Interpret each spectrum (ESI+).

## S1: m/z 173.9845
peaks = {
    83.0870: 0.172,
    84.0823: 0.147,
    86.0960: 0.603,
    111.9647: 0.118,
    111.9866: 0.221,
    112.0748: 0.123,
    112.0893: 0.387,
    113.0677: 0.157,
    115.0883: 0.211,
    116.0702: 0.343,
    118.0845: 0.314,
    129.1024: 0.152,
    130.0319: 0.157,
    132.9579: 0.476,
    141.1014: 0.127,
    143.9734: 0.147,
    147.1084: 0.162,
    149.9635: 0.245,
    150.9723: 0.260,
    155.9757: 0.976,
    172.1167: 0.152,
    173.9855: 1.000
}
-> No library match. No confident formula. Losses from the precursor: CH2O to 143.9734. RT 1.1 min.

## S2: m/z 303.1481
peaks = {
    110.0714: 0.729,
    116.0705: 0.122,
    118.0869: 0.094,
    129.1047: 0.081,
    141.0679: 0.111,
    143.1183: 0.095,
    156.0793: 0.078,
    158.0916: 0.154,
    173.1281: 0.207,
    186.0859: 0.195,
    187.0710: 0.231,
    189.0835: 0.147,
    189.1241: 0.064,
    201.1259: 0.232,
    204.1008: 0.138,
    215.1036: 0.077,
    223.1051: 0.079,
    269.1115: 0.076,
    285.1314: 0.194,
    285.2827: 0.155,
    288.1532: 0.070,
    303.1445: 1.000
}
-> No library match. No confident formula. Small ions: 143.1183 C7H15N2O+, 118.0869 C5H12NO2+, 116.0705 C5H10NO2+, 110.0714 C5H8N3+. RT 0.9 min.

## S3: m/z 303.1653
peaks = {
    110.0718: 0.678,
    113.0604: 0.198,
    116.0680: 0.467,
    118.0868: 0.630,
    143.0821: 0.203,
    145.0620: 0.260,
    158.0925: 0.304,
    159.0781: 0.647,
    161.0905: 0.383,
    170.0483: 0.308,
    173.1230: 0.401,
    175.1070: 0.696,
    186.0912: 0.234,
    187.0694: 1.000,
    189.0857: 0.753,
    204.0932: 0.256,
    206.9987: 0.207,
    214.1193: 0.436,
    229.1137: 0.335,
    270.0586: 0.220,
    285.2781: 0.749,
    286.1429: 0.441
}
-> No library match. No confident formula. Small ions: 158.0925 C6H12N3O2+, 118.0868 C5H12NO2+. RT 1.0 min.

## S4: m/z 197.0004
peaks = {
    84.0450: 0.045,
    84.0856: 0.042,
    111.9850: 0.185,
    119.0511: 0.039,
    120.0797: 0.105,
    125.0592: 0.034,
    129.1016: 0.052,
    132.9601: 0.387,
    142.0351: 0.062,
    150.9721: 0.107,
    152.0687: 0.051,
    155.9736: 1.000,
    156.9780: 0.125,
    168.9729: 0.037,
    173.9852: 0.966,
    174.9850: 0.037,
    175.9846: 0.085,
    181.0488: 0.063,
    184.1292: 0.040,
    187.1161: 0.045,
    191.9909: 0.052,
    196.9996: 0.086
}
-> Likely inorganic or metal-containing ion. Confidence 0.80. RT 1.0 min.

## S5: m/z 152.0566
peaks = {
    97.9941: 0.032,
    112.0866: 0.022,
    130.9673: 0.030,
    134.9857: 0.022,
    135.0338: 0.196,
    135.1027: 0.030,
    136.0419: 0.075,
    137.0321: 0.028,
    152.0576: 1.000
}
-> Best ion formula, uncertain: C5H6N5O+. RT 0.9 min.

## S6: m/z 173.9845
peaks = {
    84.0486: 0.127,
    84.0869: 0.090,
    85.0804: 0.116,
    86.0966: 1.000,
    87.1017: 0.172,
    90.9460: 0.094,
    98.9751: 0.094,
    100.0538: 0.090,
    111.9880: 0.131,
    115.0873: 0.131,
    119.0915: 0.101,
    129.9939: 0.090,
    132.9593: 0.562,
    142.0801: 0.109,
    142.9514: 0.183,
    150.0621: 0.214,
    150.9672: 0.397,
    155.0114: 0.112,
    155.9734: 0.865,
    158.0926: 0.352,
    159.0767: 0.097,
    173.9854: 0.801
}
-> Best ion formula, uncertain: C3H3ClFN3NaO+. This scan alone may not settle the call. Some main peaks are unassigned, so the spectrum may be mixed. RT 1.0 min.

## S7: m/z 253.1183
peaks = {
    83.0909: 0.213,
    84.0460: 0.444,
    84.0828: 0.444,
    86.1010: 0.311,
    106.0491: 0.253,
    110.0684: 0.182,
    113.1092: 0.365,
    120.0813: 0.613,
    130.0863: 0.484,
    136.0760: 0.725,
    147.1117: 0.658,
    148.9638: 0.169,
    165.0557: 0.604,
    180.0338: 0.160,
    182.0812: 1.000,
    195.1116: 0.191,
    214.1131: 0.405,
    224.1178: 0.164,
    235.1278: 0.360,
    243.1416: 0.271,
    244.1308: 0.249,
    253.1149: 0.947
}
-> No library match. No confident formula. Small ions: 136.0760 C8H10NO+, 130.0863 C6H12NO2+, 120.0813 C8H10N+. RT 1.0 min.

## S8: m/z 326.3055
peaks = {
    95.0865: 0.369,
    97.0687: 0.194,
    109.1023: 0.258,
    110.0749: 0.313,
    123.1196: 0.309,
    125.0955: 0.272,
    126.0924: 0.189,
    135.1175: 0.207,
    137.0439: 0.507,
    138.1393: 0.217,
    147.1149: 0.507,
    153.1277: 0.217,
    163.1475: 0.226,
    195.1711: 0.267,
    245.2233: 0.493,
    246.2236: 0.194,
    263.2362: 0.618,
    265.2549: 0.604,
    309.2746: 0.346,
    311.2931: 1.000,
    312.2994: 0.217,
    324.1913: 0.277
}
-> Composition C20H40NO2+; not identified further. RT 1.0 min.

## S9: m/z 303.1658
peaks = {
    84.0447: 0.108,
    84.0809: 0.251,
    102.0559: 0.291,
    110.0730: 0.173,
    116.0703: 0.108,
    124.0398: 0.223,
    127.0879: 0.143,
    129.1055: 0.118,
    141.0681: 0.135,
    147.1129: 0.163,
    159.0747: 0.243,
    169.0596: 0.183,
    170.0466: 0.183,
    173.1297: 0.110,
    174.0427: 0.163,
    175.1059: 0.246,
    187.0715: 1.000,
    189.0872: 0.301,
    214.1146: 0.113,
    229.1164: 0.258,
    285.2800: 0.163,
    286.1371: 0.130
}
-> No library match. No confident formula. Small ions: 147.1129 C6H15N2O2+, 124.0398 C6H6NO2+, 116.0703 C5H10NO2+, 84.0809 C5H10N+, 84.0447 C4H6NO+. RT 1.0 min.

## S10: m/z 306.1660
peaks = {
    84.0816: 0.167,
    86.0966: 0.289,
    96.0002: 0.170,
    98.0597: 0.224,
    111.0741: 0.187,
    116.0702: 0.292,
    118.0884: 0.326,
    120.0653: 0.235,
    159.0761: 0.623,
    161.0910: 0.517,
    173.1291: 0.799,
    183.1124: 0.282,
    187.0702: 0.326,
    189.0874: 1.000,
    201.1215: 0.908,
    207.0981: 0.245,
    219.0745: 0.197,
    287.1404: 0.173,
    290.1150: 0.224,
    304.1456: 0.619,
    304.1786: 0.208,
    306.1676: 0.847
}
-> Best ion formula, uncertain: C12H24N3O6+. Confidence 0.70. RT 1.0 min.
Annotated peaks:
  84.0816 = C5H10N+
  86.0966 = C5H12N+
  98.0597 = C5H8NO+
  116.0702 = C5H10NO2+
  120.0653 = C4H10NO3+
  159.0761 = C6H11N2O3+
  173.1291 = C8H17N2O2+
  183.1124 = C9H15N2O2+
  189.0874 = C7H13N2O4+
  207.0981 = C7H15N2O5+
  306.1676 = C12H24N3O6+ precursor
Chance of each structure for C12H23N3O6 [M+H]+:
  Ser-Leu-Ser, CC(C)CC(NC(=O)C(N)CO)C(=O)NC(CO)C(=O)O, p=0.12
  Thr-Val-Ser, CC(C)C(NC(=O)C(N)C(C)O)C(=O)NC(CO)C(=O)O, p=0.10
  Val-Thr-Ser, CC(C)C(N)C(=O)NC(C(=O)NC(CO)C(=O)O)C(C)O, p=0.06
  Ser-Ile-Ser, CCC(C)C(NC(=O)C(N)CO)C(=O)NC(CO)C(=O)O, p=0.06
  none of these, p=0.66

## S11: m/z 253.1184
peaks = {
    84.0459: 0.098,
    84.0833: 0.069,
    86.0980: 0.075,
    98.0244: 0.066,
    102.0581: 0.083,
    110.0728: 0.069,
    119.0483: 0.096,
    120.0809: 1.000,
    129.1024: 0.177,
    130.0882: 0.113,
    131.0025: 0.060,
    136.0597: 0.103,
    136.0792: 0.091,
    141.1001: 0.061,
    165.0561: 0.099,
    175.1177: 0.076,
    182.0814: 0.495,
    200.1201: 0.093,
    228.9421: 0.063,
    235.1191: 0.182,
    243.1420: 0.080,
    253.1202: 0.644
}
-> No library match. Tentative formulas, best first: C12H17N2O4+, score 0.13. Small ions: 129.1024 C6H13N2O+, 120.0809 C8H10N+, 98.0244 C4H4NO2+. RT 1.0 min.

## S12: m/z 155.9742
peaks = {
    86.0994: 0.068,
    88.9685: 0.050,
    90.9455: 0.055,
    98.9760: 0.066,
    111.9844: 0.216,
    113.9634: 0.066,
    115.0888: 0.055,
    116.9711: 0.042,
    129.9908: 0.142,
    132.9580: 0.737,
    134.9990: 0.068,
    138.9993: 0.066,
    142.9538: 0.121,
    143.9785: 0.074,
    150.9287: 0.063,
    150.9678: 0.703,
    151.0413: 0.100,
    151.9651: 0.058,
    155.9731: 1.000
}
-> Likely inorganic or metal-containing ion. Confidence 0.80. RT 0.9 min.

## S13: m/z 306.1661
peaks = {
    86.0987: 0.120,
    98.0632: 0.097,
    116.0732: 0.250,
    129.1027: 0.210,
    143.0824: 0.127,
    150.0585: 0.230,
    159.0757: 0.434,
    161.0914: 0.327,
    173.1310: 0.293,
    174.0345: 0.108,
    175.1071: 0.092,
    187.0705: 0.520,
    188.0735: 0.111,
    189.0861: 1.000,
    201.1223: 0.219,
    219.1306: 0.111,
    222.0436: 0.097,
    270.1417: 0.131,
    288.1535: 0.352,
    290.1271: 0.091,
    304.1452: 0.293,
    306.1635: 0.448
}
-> Best ion formula, uncertain: C12H24N3O6+. This scan alone may not settle the call. RT 1.0 min.

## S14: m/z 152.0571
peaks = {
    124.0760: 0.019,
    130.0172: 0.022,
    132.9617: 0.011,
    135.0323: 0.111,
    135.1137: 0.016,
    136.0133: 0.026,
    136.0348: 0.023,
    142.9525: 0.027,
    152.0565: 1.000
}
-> Best ion formula, uncertain: C5H6N5O+. RT 1.0 min.

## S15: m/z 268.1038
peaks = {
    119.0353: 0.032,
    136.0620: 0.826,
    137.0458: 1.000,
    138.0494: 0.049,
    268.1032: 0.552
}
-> [M+H]+ of C10H13N5O4, probably Adenosine, Nc1ncnc2c1ncn2C1OC(CO)C(O)C1O. Likely class: Purine nucleosides. Confidence 0.81. RT 1.0 min.
Annotated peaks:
  136.0620 = C5H6N5+ protonated adenine
  137.0458 = C5H5N4O+
  268.1032 = C10H14N5O4+ precursor
Chance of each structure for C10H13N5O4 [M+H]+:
  Adenosine, Nc1ncnc2c1ncn2C1OC(CO)C(O)C1O, p=0.81
  none of these, p=0.19

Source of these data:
Source: Mus musculus
MS platform: maXis
Genotype: wild type
Antibiotics: none
Health: NASH, obesity, HCC
Material: feces
Time: 11 months
Strain: C57Bl/6
Treatment: high-fat diet
Extract: ethanol-water (9:1)
Method: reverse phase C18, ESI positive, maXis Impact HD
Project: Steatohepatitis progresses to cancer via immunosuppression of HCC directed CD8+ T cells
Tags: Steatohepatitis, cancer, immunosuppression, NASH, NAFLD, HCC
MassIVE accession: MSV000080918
